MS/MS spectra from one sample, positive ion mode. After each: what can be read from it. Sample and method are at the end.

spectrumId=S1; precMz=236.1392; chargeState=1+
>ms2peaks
[160.039] 153
[191.081] 890 C10H11N2O2+
[205.097] 211 C11H13N2O2+
[218.118] 33
[236.139] 999 C12H18N3O2+ precursor
Interpretation: C12H18N3O2+; most likely C12H17N3O2 as [M+H]+. No structure assigned. Estimated probability 0.76. RT 87 s.

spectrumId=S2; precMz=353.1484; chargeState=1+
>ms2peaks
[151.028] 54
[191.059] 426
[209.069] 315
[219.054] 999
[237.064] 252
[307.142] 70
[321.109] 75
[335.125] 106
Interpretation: Ranked ion formulas (unconfirmed): C12H25N4O6S+ 0.29. RT 117 s.

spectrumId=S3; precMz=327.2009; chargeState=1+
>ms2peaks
[89.059] 999 C4H9O2+
[107.070] 51 C4H11O3+
[133.086] 474 C6H13O3+
[153.069] 41 C12H9+
[233.036] 69
[251.046] 44
[281.156] 41
Interpretation: Tentative composition C14H31O8+. May be an in-source fragment. Estimated probability 0.83. RT 335 s.

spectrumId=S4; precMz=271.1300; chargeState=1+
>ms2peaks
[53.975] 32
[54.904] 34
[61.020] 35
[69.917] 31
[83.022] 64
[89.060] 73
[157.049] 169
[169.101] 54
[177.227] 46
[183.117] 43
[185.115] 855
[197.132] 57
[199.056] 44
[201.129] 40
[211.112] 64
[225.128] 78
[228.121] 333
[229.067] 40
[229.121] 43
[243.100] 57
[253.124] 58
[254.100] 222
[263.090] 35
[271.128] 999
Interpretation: By mass alone: 157.049 C7H9O4+, 89.060 C4H9O2+. RT 490 s.

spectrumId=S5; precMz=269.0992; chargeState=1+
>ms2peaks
[54.074] 28
[63.014] 37
[64.980] 31
[79.975] 30
[115.102] 32
[123.043] 143 C7H7O2+
[123.830] 43
[127.075] 139 C7H11O2+
[139.118] 33
[149.022] 69 C8H5O3+
[149.833] 32
[155.070] 154 C8H11O3+
[173.081] 177 C8H13O4+
[187.096] 113 C9H15O4+
[209.078] 515 C9H14NaO4+
[209.132] 63
[223.110] 58
[223.148] 67
[241.157] 41
[251.104] 33
[269.098] 999 C11H18NaO6+ precursor
Interpretation: Tentative composition C11H18NaO6+. Estimated probability 0.66. RT 560 s.

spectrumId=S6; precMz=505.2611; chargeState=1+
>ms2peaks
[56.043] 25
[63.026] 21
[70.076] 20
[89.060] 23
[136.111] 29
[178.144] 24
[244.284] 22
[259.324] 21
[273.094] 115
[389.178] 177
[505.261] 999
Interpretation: By mass alone: 136.111 C9H14N+, 89.060 C4H9O2+. RT 576 s.

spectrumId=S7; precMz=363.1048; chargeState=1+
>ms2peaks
[83.094] 48
[90.888] 45
[91.054] 67 C7H7+
[130.914] 55
[139.074] 51
[142.073] 54
[143.875] 47
[147.081] 49 C10H11O+
[173.096] 74 C12H13O+
[185.020] 57 C9H6NaO3+
[204.228] 48
[213.125] 48 C13H18NaO+
[224.152] 58
[243.101] 68 C15H15O3+
[245.117] 56 C15H17O3+
[251.146] 47
[252.146] 108
[257.979] 48
[269.173] 70
[271.130] 52
[299.165] 92
[303.121] 71
[305.100] 532 C16H17O6+
[311.830] 56
[317.171] 56
[327.158] 56
[345.167] 73
[363.106] 999 C16H20NaO8+ precursor
Interpretation: Tentative composition C16H20NaO8+. Estimated probability 0.81. RT 617 s.

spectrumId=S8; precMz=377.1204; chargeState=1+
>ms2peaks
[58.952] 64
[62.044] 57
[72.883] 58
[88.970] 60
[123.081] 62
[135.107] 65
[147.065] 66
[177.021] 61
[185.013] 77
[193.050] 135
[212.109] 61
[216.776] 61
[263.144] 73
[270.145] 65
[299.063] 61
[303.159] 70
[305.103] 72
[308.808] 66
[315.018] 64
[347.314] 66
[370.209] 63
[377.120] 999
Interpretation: Composition C17H22NaO8+; not identified further. Another ion of the same compound would help confirm this. RT 761 s.

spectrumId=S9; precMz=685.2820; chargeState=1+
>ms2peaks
[51.903] 32
[52.994] 34
[57.063] 34
[72.009] 34
[84.903] 33
[95.058] 31
[97.921] 34
[118.834] 38
[149.023] 43 C8H5O3+
[152.017] 38
[157.048] 44 C5H10NaO4+
[184.142] 38
[222.058] 41
[249.258] 42
[250.255] 35
[305.099] 742 C14H18NaO6+
[376.782] 41
[403.172] 999 C20H28NaO7+
[453.112] 127
[569.199] 485 C28H34NaO11+
[605.940] 34
[685.283] 212 C34H46NaO13+ precursor
Interpretation: C34H46NaO13+; most likely C34H46O13 as [M+Na]+. No structure assigned. Another ion of the same compound would help confirm this. Estimated probability 0.77. RT 1068 s.

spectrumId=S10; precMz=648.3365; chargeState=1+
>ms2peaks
[59.049] 40 C3H7O+
[69.069] 78 C5H9+
[74.033] 41
[98.903] 41
[149.023] 999 C8H5O3+
[167.032] 67
[179.137] 37
[189.053] 95
[197.827] 41
[199.050] 47
[207.063] 119
[210.016] 39
[217.086] 318 C13H13O3+
[235.096] 372 C13H15O4+
[253.107] 192 C13H17O5+
[317.258] 48
[321.168] 124
[342.696] 41
[351.180] 49 C19H27O6+
[365.719] 39
[383.112] 427
[401.121] 197 C21H21O8+
[433.766] 63
[441.153] 115
[469.184] 83
[524.766] 47
[591.495] 39
[639.278] 41
Interpretation: Tentative composition C34H50NO11+. Estimated probability 0.51. RT 1113 s.

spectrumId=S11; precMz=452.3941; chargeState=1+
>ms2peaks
[89.059] 966
[107.070] 105 C4H11O3+
[133.086] 999
[151.096] 138 C6H15O4+
[177.111] 89
[192.796] 48
[239.149] 364 C10H23O6+
[268.818] 48
[388.889] 44
[429.390] 45
Interpretation: Likely CCCCCCCCCCCCCCOCCOCCOCCOCCOCCO or a close isomer (C24H50O6, [M+NH4]+). Class: Organooxygen compounds. Estimated probability 0.74. RT 1152 s.
Candidates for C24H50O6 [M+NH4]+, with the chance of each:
CCCCCCCCCCCCCCOCCOCCOCCOCCOCCO: 0.74
something else: 0.26

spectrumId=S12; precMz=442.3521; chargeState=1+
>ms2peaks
[57.070] 41 C4H9+
[71.085] 228 C5H11+
[85.101] 194 C6H13+
[86.104] 47
[89.059] 610
[90.063] 115
[93.069] 111 C7H9+
[101.906] 39
[121.064] 999 C8H9O+
[122.068] 180
[133.085] 309
[134.089] 81
[147.080] 128 C10H11O+
[147.117] 40
[149.095] 41 C10H13O+
[151.030] 44
[165.091] 539 C10H13O2+
[166.094] 115
[187.147] 43 C14H19+
[189.197] 44
[208.024] 40
[209.118] 69
[247.204] 161
[248.207] 210
[271.154] 163 C14H23O5+
[279.171] 39
[291.232] 76
[312.894] 45
Interpretation: C25H48NO5+; most likely C25H44O5 as [M+NH4]+. No structure assigned. Estimated probability 0.85. RT 1169 s.

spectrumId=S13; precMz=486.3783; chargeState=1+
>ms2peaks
[65.086] 98
[71.085] 212 C5H11+
[81.895] 59
[85.101] 190 C6H13+
[89.059] 783
[107.052] 54
[121.065] 999 C8H9O+
[122.068] 89
[133.086] 648
[147.080] 134 C10H11O+
[149.096] 108 C10H13O+
[155.989] 59
[165.091] 544 C10H13O2+
[186.869] 69
[201.185] 61 C12H25O2+
[209.081] 58 C11H13O4+
[209.117] 214 C12H17O3+
[228.798] 66
[247.205] 408 C17H27O+
[261.939] 70
[276.768] 61
[291.233] 257
[308.691] 60
[315.180] 147 C16H27O6+
[333.769] 65
[372.080] 57
[377.205] 64
[438.656] 72
Interpretation: C27H52NO6+; most likely C27H48O6 as [M+NH4]+. No structure assigned. Estimated probability 0.88. RT 1169 s.

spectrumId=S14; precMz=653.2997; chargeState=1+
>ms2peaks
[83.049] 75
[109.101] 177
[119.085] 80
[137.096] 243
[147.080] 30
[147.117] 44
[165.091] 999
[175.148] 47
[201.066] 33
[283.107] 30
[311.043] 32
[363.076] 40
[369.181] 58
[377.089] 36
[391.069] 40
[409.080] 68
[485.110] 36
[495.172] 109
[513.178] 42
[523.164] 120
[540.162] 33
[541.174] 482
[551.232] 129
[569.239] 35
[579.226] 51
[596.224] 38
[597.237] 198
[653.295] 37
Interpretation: Losses from the precursor: C4H8 to 597.237. By mass alone: 165.091 C10H13O2+, 137.096 C9H13O+, 119.085 C9H11+, 109.101 C8H13+, 83.049 C5H7O+. RT 1179 s.

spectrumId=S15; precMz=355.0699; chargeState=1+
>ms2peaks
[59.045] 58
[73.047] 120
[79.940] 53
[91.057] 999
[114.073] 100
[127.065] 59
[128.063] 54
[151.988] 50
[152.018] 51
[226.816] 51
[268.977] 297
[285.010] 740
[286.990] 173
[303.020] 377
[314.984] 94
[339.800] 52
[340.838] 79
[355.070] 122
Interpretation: Likely siloxane background ion. Estimated probability 0.95. RT 1528 s.

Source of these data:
Source given for the study: environmental samples
Mass spectrometer: Q Exactive
Preparation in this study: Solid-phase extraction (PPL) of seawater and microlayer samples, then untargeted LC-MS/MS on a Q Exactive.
Setting: seaspray mesocosm
Extract: solid-phase extraction (PPL)
Material: sea surface microlayer
Study: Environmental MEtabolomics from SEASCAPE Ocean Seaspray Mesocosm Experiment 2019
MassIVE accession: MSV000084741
